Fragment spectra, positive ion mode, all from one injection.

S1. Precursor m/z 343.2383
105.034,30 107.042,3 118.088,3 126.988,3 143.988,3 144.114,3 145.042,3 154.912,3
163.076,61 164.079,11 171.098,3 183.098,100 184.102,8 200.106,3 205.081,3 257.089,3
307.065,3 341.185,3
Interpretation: Best ion formula, uncertain: C21H31N2O2+. Another ion of the same compound would help confirm this. Some main peaks are unassigned, so the spectrum may be mixed. Retention time: 1.4 min.

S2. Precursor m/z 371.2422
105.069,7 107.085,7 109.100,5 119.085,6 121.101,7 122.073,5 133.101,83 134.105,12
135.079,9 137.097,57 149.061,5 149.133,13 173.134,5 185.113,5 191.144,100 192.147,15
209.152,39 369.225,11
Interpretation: Best ion formula, uncertain: C20H35O6+. Another ion of the same compound would help confirm this. Confidence 0.51. Retention time: 3.0 min.

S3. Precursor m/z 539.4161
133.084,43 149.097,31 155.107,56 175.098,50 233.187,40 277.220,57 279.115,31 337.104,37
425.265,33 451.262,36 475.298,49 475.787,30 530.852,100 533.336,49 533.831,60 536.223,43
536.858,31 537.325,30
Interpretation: Best ion formula, uncertain: C28H59O9+. Retention time: 6.0 min.

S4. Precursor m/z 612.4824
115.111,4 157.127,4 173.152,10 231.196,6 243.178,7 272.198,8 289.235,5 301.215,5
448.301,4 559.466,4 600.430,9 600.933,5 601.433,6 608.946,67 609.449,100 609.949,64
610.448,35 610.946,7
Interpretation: Best ion formula, uncertain: C35H66NO7+. Another ion of the same compound would help confirm this. Retention time: 9.0 min.

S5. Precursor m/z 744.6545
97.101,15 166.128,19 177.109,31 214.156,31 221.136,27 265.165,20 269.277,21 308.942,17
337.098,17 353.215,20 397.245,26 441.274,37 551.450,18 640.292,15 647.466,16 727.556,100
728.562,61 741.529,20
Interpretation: Best ion formula, uncertain: C47H86NO5+. Retention time: 7.9 min.

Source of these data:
Organism: Homo sapiens
Acquired on: maXis
Sample metadata: material: skin swab
Study: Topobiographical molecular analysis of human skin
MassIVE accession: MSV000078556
